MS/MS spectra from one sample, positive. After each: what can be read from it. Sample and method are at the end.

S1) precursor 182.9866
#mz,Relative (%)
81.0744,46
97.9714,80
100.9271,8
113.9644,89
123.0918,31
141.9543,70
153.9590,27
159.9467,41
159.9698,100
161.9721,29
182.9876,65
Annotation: Reads as inorganic or metal-containing ion. (p = 0.80). Eluted at 4.6 min.

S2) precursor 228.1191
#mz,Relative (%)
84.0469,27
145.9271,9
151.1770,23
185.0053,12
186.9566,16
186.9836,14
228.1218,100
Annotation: Ion formula C9H19NNaO4+; adduct and structure open. Another ion of the same compound would help confirm this. Eluted at 5.4 min.

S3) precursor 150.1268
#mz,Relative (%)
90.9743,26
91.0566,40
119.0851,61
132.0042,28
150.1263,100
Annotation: Ion formula C10H16N+; adduct and structure open. A better scan would help confirm this. Eluted at 3.2 min.

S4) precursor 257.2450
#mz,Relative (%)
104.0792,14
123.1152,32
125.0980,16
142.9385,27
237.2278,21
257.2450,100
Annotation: Tentative composition C16H33O2+. A better scan would help confirm this. Eluted at 3.3 min.

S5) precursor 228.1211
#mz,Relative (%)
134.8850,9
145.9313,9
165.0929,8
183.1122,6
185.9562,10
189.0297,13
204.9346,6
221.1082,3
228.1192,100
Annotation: Ion formula C9H19NNaO4+; adduct and structure open. Another ion of the same compound would help confirm this. Eluted at 4.3 min.

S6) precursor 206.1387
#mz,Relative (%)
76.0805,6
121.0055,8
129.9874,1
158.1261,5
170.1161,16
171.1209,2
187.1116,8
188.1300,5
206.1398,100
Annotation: Ion formula C9H20NO4+; adduct and structure open. Eluted at 3.7 min.

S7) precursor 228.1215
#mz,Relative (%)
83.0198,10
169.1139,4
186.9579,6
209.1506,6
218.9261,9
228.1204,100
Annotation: Tentative composition C9H19NNaO4+. Another ion of the same compound would help confirm this. Eluted at 3.7 min.

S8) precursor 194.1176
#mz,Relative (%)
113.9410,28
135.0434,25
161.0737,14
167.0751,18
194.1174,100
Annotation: Tentative composition C11H16NO2+. A better scan would help confirm this. Eluted at 5.5 min.

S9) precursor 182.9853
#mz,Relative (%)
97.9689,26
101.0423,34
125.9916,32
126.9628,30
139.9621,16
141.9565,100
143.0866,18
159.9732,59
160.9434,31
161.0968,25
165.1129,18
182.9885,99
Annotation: Reads as inorganic or metal-containing ion. A better scan would help confirm this. (p = 0.78). Eluted at 3.4 min.

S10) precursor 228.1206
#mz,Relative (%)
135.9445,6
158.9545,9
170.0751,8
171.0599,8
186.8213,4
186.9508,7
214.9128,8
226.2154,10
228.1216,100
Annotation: Ion formula C9H19NNaO4+; adduct and structure open. Another ion of the same compound would help confirm this. Eluted at 4.9 min.

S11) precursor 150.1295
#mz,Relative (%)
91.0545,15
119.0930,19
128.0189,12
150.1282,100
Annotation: Ion formula C10H16N+; adduct and structure open. A better scan would help confirm this. Eluted at 3.7 min.

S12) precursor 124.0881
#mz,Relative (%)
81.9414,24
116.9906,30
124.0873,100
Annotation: Tentative composition C6H10N3+. A better scan would help confirm this. Eluted at 5.9 min.

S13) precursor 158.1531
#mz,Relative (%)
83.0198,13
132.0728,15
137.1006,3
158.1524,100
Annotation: Tentative composition C9H20NO+. A better scan would help confirm this. Eluted at 4.4 min.

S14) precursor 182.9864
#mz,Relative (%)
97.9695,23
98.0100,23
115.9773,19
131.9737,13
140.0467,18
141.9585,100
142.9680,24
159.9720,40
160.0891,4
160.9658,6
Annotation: Reads as inorganic or metal-containing ion. (p = 0.80). Eluted at 5.2 min.

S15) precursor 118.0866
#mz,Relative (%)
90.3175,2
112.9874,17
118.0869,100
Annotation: Tentative composition C5H12NO2+. A better scan would help confirm this. Eluted at 3.1 min.

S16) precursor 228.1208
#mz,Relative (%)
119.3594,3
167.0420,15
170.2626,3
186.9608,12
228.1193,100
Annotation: Ion formula C9H19NNaO4+; adduct and structure open. Another ion of the same compound would help confirm this. Eluted at 3.8 min.

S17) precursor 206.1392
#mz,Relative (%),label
76.0753,16,C3H10NO+
95.0594,17,
102.0536,19,C4H8NO2+
170.1158,23,C9H16NO2+ (2 H2O lost)
171.0038,5,
171.1193,9,
188.1064,13,
188.1262,18,C9H18NO3+ (H2O lost)
206.1366,100,C9H20NO4+ precursor
Annotation: Ion formula C9H20NO4+; adduct and structure open. Likely class: Fatty Acyls. A better scan would help confirm this. (p = 0.95). Eluted at 4.2 min.

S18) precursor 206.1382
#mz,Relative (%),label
102.0564,13,C4H8NO2+
164.9627,8,
170.1195,14,
188.1288,26,C9H18NO3+ (H2O lost)
206.1389,100,C9H20NO4+ precursor
Annotation: Likely Dexpanthenol, CC(C)(CO)C(O)C(=O)NCCCO or a close isomer (C9H19NO4, [M+H]+). Likely class: Fatty Acyls. (p = 0.80). Eluted at 5.6 min.
Structure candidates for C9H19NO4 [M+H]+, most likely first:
  Dexpanthenol, CC(C)(CO)C(O)C(=O)NCCCO (0.37)
  2,2-dihydroxy-N-(3-hydroxypropyl)-3,3-dimethylbutanamide, CC(C)(C)C(O)(O)C(=O)NCCCO (0.03)
  CC(O)CNC(=O)C(O)C(C)(C)CO (in silico) (0.03)
  something else (0.57)

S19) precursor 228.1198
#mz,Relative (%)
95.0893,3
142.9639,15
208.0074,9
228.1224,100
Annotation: Ion formula C9H19NNaO4+; adduct and structure open. Another ion of the same compound would help confirm this. Eluted at 3.2 min.

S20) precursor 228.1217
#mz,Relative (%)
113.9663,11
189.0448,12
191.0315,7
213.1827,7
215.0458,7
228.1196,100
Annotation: Tentative composition C9H19NNaO4+. Another ion of the same compound would help confirm this. Eluted at 5.4 min.

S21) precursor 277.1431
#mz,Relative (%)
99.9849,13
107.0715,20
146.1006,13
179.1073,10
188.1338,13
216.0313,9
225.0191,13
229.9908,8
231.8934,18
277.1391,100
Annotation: Tentative composition C14H22NaO4+. Another ion of the same compound would help confirm this. Eluted at 4.5 min.

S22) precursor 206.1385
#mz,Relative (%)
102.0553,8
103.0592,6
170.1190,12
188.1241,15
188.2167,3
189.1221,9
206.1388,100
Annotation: Ion formula C9H20NO4+; adduct and structure open. A better scan would help confirm this. Eluted at 5.0 min.

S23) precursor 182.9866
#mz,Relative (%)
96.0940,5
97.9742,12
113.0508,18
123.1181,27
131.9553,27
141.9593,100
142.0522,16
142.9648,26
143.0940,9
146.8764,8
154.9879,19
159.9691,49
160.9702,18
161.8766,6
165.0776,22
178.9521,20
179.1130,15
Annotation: Reads as inorganic or metal-containing ion. A better scan would help confirm this. (p = 0.77). Eluted at 3.9 min.

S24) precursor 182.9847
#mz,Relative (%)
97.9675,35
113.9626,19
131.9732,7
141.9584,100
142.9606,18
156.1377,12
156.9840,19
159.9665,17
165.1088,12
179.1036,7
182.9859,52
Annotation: Reads as inorganic or metal-containing ion. (p = 0.80). Eluted at 4.0 min.

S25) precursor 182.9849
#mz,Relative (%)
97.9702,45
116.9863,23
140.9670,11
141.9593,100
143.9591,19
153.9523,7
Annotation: Reads as inorganic or metal-containing ion. A better scan would help confirm this. (p = 0.78). Eluted at 5.7 min.

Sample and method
Mass spectrometer: maXis
Run type: blank
Study: skin swabs
